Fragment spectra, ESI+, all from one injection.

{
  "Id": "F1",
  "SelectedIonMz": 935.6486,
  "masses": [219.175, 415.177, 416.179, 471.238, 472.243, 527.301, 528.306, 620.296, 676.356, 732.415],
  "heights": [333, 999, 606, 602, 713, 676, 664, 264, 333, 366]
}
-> Best ion formula, uncertain: C56H88NO10+. What was isolated is the M+1 isotope of that ion. Confidence 0.75. RT = 11.9 min

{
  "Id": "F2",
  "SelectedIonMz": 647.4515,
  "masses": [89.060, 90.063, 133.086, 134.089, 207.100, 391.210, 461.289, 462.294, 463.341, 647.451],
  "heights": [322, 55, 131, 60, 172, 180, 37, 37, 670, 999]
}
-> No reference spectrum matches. Formula: undetermined. By mass alone: 133.086 C6H13O3+, 89.060 C4H9O2+. RT = 13.6 min

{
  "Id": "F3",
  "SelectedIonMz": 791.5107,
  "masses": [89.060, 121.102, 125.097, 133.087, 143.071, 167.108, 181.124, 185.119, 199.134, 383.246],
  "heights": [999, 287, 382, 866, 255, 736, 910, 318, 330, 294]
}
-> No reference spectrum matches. Formula: undetermined. By mass alone: 89.060 C4H9O2+. RT = 13.5 min

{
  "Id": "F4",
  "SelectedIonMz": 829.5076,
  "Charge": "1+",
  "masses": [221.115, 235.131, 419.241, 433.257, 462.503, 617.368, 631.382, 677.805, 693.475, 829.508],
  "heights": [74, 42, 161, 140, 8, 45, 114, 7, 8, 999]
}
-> Tentatively CCC1CC2CCC(O2)C(C)C(=O)OC(C)CC2CCC(O2)C(C)C(=O)OC(C(C)C)CC2CCC(O2)C(C)C(=O)OC(C(C)C)CC2CCC(O2)C(C)C(=O)O1 or a related isomer (C45H74O12, [M+Na]+). Likely class: Carboxylic acids and derivatives. Confidence 0.51. RT = 12.3 min.
Peaks: 221.115: C11H18NaO3+; 235.131: C12H20NaO3+; 617.368: C35H53O9+; 829.508: C45H74NaO12+ (precursor)
Chance of each structure for C45H74O12 [M+Na]+: 0.21 CCC1CC2CCC(O2)C(C)C(=O)OC(C)CC2CCC(O2)C(C)C(=O)OC(C(C)C)CC2CCC(O2)C(C)C(=O)OC(C(C)C)CC2CCC(O2)C(C)C(=O)O1; 0.12 CCC1CC2CCC(O2)C(C)C(=O)OC(C(C)C)CC2CCC(O2)C(C)C(=O)OC(C(C)C)CC2CCC(O2)C(C)C(=O)OC(C)CC2CCC(O2)C(C)C(=O)O1; 0.06 CCC1CC2CCC(O2)C(C)C(=O)OC(CC)CC2CCC(O2)C(C)C(=O)OC(C(C)C)CC2CCC(O2)C(C)C(=O)OC(CC)CC2CCC(O2)C(C)C(=O)O1 (in silico); 0.61 other

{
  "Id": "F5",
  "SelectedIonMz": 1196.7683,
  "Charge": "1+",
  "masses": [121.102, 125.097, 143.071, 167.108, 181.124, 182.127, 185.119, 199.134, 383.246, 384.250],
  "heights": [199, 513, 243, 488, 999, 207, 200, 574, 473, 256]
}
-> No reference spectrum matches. Formula: undetermined. RT = 12.1 min

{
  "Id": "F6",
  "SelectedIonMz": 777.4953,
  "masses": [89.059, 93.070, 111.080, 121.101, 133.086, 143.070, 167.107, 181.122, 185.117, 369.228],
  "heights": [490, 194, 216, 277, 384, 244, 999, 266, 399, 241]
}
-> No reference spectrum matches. Formula: undetermined. By mass alone: 143.070 C7H11O3+, 133.086 C6H13O3+, 121.101 C9H13+, 111.080 C7H11O+, 93.070 C7H9+, 89.059 C4H9O2+. RT = 12.9 min

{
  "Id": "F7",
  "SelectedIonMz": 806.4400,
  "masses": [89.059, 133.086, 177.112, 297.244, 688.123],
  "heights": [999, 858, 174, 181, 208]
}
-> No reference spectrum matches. Formula: undetermined. By mass alone: 133.086 C6H13O3+, 89.059 C4H9O2+. RT = 11.9 min

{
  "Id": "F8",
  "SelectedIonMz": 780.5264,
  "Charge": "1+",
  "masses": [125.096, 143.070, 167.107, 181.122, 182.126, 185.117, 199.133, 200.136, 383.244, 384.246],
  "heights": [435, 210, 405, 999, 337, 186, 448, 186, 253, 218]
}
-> Best ion formula, uncertain: C43H74NO11+. Confidence 0.58. RT = 12.3 min.
Peaks: 125.096: C8H13O+; 143.070: C7H11O3+; 167.107: C10H15O2+; 181.122: C11H17O2+; 185.117: C10H17O3+; 199.133: C11H19O3+; 383.244: C21H35O6+; 384.246: C28H32O+•
Chance of each structure: 0.38 CCC(C(=O)O)C1OC(C(C)C(O)C(C)C(=O)C(CC)C2OC3(C=CC(=O)C4(CCC(C)(C5CCC(O)(CC)C(C)O5)O4)O3)C(C)CC2C)C(C)CC1C as [M+NH4]+; 0.03 CCC(C(=O)NOC)C1CCC(C)C(C(C)C(O)C(C)C(=O)C(CC)C2OC3(C=CC(O)C4(CCC(C)(C5CCC(O)(CC)C(C)O5)O4)O3)C(C)CC2C)O1 as [M+H]+; 0.59 other

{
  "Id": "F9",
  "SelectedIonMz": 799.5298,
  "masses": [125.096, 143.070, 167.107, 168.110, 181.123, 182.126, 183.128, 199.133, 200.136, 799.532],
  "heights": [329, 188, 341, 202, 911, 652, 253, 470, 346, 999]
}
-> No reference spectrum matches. Formula: undetermined. By mass alone: 167.107 C10H15O2+, 143.070 C7H11O3+, 125.096 C8H13O+. RT = 12.0 min

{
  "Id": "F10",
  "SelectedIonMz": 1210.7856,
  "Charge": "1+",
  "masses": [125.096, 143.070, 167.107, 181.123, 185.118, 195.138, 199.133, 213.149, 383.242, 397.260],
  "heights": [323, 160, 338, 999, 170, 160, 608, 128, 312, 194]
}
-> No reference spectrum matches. Formula: undetermined. By mass alone: 167.107 C10H15O2+, 143.070 C7H11O3+, 125.096 C8H13O+. RT = 12.3 min

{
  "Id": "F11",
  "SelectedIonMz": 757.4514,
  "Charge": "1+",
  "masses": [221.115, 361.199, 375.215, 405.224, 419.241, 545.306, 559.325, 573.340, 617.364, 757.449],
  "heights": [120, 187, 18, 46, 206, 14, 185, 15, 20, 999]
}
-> Ion C41H66NaO11+, likely [M+Na]+ of C41H66O11; structure open. Confidence 0.83. RT = 12.0 min.
Peaks: 221.115: C11H18NaO3+; 361.199: C19H30NaO5+; 375.215: C20H32NaO5+; 405.224: C21H34NaO6+; 419.241: C22H36NaO6+; 545.306: C29H46NaO8+; 617.364: C33H54NaO9+; 757.449: C41H66NaO11+ (precursor)

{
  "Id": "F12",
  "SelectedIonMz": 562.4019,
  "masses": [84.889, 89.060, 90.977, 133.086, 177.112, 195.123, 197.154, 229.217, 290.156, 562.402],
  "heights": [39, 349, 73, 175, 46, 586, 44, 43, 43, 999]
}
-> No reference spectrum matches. Formula: undetermined. By mass alone: 133.086 C6H13O3+, 89.060 C4H9O2+. RT = 12.0 min

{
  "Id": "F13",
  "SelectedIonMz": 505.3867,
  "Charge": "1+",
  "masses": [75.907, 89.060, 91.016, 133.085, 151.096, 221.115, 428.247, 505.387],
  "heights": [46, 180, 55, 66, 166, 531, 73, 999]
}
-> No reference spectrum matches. Formula: undetermined. By mass alone: 151.096 C6H15O4+, 89.060 C4H9O2+. RT = 13.8 min

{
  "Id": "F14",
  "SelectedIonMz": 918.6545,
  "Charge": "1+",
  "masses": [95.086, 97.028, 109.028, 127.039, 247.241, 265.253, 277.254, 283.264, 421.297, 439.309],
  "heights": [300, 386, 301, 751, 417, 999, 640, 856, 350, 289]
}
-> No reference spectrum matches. Formula: undetermined. By mass alone: 127.039 C6H7O3+, 109.028 C6H5O2+, 97.028 C5H5O2+, 95.086 C7H11+. RT = 13.0 min

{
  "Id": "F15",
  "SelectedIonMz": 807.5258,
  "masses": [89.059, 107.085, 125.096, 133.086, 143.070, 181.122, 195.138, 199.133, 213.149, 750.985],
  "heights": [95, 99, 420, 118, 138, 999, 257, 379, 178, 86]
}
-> Tentatively CCC1CC2CCC(O2)C(C)C(=O)OC(C)CC2CCC(O2)C(C)C(=O)OC(C(C)C)CC2CCC(O2)C(C)C(=O)OC(C(C)C)CC2CCC(O2)C(C)C(=O)O1 or a related isomer (C45H74O12, [M+H]+). Confidence 0.51. RT = 11.8 min.
Peaks: 107.085: C8H11+; 125.096: C8H13O+; 143.070: C7H11O3+; 181.122: C11H17O2+; 195.138: C12H19O2+; 199.133: C11H19O3+; 213.149: C12H21O3+
Chance of each structure for C45H74O12 [M+H]+: 0.30 CCC1CC2CCC(O2)C(C)C(=O)OC(C)CC2CCC(O2)C(C)C(=O)OC(C(C)C)CC2CCC(O2)C(C)C(=O)OC(C(C)C)CC2CCC(O2)C(C)C(=O)O1; 0.18 CCC1CC2CCC(O2)C(C)C(=O)OC(C(C)C)CC2CCC(O2)C(C)C(=O)OC(C(C)C)CC2CCC(O2)C(C)C(=O)OC(C)CC2CCC(O2)C(C)C(=O)O1; 0.08 CCC1CC2CCC(O2)C(C)C(=O)OC(CC)CC2CCC(O2)C(C)C(=O)OC(C(C)C)CC2CCC(O2)C(C)C(=O)OC(CC)CC2CCC(O2)C(C)C(=O)O1 (in silico); 0.44 other

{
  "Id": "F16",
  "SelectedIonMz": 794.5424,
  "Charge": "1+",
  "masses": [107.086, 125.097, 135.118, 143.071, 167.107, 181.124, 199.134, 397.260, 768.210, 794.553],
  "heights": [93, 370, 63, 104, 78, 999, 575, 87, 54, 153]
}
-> The ion is C44H76NO11+. RT = 12.7 min

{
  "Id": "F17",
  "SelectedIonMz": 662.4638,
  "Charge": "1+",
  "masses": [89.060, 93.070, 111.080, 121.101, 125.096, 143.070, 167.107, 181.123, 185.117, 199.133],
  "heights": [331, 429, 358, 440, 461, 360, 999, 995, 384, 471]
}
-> Best ion formula, uncertain: C38H64NO8+. Confidence 0.58. RT = 12.3 min.
Peaks: 93.070: C7H9+; 111.080: C7H11O+; 121.101: C9H13+; 125.096: C8H13O+; 143.070: C7H11O3+; 167.107: C10H15O2+; 181.123: C11H17O2+; 185.117: C10H17O3+; 199.133: C11H19O3+

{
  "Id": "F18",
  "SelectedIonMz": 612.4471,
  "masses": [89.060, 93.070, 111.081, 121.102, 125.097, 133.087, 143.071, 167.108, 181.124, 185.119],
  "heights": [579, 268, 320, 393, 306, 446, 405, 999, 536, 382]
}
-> Best ion formula, uncertain: C34H62NO8+. Confidence 0.58. RT = 12.3 min.
Peaks: 93.070: C7H9+; 111.081: C7H11O+; 121.102: C9H13+; 125.097: C8H13O+; 185.119: C13H15N+•

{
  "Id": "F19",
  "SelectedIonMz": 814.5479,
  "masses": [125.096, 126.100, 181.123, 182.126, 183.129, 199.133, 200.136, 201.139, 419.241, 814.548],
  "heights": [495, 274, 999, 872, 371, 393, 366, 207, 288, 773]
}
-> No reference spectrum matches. Formula: undetermined. By mass alone: 125.096 C8H13O+. RT = 12.0 min

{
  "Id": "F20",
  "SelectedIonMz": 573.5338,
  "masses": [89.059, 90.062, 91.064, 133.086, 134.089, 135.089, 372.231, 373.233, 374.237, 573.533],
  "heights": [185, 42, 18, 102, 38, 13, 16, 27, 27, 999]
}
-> Tentatively N-[2-(hexadecanoylamino)ethyl]heptadecanamide, CCCCCCCCCCCCCCCCC(=O)NCCNC(=O)CCCCCCCCCCCCCCC or a related isomer (C35H70N2O2, [M+Na]+). This ion alone may not settle the call. Confidence 0.52. RT = 13.3 min

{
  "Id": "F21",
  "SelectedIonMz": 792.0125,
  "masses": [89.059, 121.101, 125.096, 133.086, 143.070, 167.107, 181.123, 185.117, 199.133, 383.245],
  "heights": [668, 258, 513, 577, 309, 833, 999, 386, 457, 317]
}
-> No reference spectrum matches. Formula: undetermined. By mass alone: 167.107 C10H15O2+, 143.070 C7H11O3+, 133.086 C6H13O3+, 125.096 C8H13O+, 121.101 C9H13+, 89.059 C4H9O2+. RT = 13.5 min

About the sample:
Organism or sample type: Amycolatopsis japonicum
Acquired on: Orbitrap ID-X
Preparation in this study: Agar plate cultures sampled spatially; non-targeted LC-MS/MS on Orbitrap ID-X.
Setting: agar plate
Project: Spatial Metabolomics of Amycolatopsis japonicum and different soil strain interactions
Repository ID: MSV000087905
